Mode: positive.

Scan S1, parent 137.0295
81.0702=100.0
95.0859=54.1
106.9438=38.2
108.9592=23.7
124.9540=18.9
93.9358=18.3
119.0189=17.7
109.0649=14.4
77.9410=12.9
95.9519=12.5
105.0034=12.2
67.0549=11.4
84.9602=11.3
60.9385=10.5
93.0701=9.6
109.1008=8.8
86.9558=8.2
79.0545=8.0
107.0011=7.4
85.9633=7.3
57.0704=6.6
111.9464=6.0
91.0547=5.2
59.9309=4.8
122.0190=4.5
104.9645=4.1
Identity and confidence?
Losses from the precursor: H2O to 119.0189, CH4O to 105.0034. Small ions: 91.0547 C7H7+. Eluted at 1293 s.

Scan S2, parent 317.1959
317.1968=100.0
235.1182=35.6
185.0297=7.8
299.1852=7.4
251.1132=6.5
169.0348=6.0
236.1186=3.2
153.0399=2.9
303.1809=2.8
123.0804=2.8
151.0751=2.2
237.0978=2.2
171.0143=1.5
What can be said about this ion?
Losses from the precursor: H2O to 299.1852. Ranked ion formulas (unconfirmed): C16H29O6+ 0.92. Top candidate: [M+H]+ of C16H28O6. If C16H29O6+: fragments: 303.1809 C15H27O6+, 299.1852 C16H27O5+, 235.1182 C10H19O6+, 153.0399 C4H9O6+, 151.0751 C9H11O2+, 123.0804 C8H11O+. Eluted at 1297 s.

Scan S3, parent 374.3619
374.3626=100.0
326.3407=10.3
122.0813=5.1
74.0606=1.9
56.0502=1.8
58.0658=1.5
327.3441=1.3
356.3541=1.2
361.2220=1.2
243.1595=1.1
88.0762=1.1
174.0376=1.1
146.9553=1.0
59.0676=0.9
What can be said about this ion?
Best ion formula, uncertain: C22H48NO3+. This scan alone may not settle the call. Eluted at 1288 s.

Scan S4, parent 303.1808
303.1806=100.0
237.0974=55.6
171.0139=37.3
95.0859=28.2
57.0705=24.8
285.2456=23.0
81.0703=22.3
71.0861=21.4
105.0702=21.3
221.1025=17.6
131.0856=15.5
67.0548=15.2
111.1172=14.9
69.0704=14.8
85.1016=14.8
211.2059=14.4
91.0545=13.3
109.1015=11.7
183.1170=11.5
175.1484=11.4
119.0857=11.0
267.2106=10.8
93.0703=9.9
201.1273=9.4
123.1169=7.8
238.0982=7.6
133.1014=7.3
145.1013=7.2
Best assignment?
Losses from the precursor: C6H12O6 to 123.1169. Small ions: 123.1169 C9H15+, 111.1172 C8H15+, 109.1015 C8H13+, 95.0859 C7H11+, 93.0703 C7H9+, 91.0545 C7H7+, 85.1016 C6H13+, 81.0703 C6H9+, 71.0861 C5H11+, 69.0704 C5H9+, 67.0548 C5H7+, 57.0705 C4H9+. Possible markers: 91.0545 (benzyl or tropylium). Eluted at 1298 s.

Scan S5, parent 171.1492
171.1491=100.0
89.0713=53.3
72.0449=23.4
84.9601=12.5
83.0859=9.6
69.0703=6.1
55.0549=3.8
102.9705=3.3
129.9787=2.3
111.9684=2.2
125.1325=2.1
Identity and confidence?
[M+H]+ of C9H18N2O; best candidate, uncertain: 3-Cyclohexyl-1,1-dimethylurea, CN(C)C(=O)NC1CCCCC1. Estimated probability 0.62. Eluted at 1295 s.
Annotated peaks: 55.0549 C4H7+ | 69.0703 C5H9+ | 72.0449 C3H6NO+ (C6H13N lost) | 83.0859 C6H11+ (C3H8N2O lost) | 89.0713 C3H9N2O+ (C6H10 lost) | 171.1491 C9H19N2O+ precursor
Candidates for C9H18N2O [M+H]+, with the chance of each: 3-Cyclohexyl-1,1-dimethylurea, CN(C)C(=O)NC1CCCCC1, p=0.62 | other, p=0.38

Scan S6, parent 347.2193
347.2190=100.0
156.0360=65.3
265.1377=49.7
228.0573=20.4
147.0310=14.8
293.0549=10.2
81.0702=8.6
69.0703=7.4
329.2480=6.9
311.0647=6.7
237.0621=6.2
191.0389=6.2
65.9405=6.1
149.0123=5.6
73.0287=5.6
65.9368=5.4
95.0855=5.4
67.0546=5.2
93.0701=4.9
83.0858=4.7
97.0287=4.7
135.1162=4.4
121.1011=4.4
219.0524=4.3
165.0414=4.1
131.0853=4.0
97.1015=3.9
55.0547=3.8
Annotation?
Ion formula C19H32NaO4+; adduct and structure open. This ion alone may not settle the call. Eluted at 1292 s.

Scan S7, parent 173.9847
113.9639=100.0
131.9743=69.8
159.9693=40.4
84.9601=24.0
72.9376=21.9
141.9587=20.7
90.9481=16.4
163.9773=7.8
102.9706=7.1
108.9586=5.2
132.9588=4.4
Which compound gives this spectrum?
Reads as inorganic or metal-containing ion. Estimated probability 0.80. Eluted at 1289 s.

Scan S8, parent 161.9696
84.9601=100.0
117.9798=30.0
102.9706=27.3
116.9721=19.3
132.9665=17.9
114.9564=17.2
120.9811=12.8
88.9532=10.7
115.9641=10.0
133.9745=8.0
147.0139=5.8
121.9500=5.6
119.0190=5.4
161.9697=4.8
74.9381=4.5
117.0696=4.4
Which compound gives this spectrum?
Reads as inorganic or metal-containing ion. Estimated probability 0.80. Eluted at 1291 s.

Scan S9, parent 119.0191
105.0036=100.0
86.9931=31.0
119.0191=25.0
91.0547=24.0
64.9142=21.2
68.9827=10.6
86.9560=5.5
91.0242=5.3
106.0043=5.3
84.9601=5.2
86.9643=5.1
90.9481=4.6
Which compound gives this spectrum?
Likely magnesium adduct ion: MgC2H7O4+. Estimated probability 0.97. Eluted at 1291 s.

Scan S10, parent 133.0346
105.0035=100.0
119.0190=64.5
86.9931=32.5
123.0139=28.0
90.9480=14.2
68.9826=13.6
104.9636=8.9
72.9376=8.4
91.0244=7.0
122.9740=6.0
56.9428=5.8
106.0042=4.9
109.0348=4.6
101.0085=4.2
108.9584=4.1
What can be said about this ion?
Likely magnesium adduct ion: MgC3H9O4+. Estimated probability 0.97. Eluted at 1293 s.

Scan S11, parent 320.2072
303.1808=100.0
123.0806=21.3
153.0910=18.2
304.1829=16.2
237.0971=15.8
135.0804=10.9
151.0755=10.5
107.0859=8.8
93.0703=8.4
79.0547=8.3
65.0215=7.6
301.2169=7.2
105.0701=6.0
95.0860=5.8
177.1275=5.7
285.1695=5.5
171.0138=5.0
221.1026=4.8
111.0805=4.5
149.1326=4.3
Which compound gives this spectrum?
Losses from the precursor: NH3 to 303.1808. Ranked ion formulas (unconfirmed): C15H30NO6+ 0.89. If C15H30NO6+: assigned ions: 303.1808 C15H27O6+, 285.1695 C15H25O5+, 221.1026 C9H17O6+, 177.1275 C12H17O+, 153.0910 C9H13O2+, 151.0755 C9H11O2+, 149.1326 C11H17+, 135.0804 C9H11O+, 123.0806 C8H11O+, 111.0805 C7H11O+, 107.0859 C8H11+, 105.0701 C8H9+, 95.0860 C7H11+, 93.0703 C7H9+, 79.0547 C6H7+. Eluted at 1297 s.

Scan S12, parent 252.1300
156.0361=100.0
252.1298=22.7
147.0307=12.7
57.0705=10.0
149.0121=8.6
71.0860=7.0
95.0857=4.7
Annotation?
Not annotated. Eluted at 1295 s.

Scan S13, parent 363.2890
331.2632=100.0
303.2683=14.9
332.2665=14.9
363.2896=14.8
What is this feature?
Ion C23H39O3+, likely [M+H]+ of C23H38O3; structure open. Estimated probability 0.86. Eluted at 1290 s.
Annotated peaks: 303.2683 C21H35O+ (C2H4O2 lost) | 331.2632 C22H35O2+ (CH4O lost) | 363.2896 C23H39O3+ precursor

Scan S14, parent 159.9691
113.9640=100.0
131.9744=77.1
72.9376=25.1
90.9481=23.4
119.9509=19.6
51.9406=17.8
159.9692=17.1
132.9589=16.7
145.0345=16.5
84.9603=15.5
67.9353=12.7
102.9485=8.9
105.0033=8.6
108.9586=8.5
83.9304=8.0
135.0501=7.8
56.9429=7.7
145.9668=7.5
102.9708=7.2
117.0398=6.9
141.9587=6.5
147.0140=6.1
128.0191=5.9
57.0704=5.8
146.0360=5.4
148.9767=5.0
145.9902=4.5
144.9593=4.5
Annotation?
Reads as inorganic or metal-containing ion. Estimated probability 0.80. Eluted at 1298 s.

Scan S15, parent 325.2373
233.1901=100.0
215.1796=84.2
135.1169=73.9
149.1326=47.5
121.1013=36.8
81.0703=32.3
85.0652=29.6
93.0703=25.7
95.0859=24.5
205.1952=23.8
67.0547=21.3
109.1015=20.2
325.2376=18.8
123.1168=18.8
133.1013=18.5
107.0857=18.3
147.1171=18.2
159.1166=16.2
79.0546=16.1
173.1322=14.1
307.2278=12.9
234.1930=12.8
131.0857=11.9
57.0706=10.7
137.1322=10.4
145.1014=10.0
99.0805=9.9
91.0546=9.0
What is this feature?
Probably MG 16:3, C19H32O4, as [M+H]+. Estimated probability 0.86. Eluted at 1290 s.
Annotated peaks: 57.0706 C4H9+ | 67.0547 C5H7+ | 79.0546 C6H7+ | 81.0703 C6H9+ | 85.0652 C5H9O+ | 91.0546 C7H7+ | 93.0703 C7H9+ | 95.0859 C7H11+ | 99.0805 C6H11O+ | 107.0857 C8H11+ | 109.1015 C8H13+ | 121.1013 C9H13+ | 123.1168 C9H15+ | 131.0857 C10H11+ | 133.1013 C10H13+ | 135.1169 C10H15+ | 137.1322 C10H17+ | 145.1014 C11H13+ | 147.1171 C11H15+ | 149.1326 C11H17+ | 159.1166 C12H15+ | 173.1322 C13H17+ | 205.1952 C15H25+ | 215.1796 C16H23+ | 233.1901 C16H25O+ (C3H8O3 lost) | 307.2278 C19H31O3+ (H2O lost) | 325.2376 C19H33O4+ precursor

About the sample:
Organism: Pavona decussata
Instrument: ThermoTM Q-ExactiveTM mass spectrometer
Preparation in this study: Coral metabolite extracts analysed by UPLC coupled to quadrupole-Orbitrap mass spectrometry (Q Exactive).
Material: coral
Data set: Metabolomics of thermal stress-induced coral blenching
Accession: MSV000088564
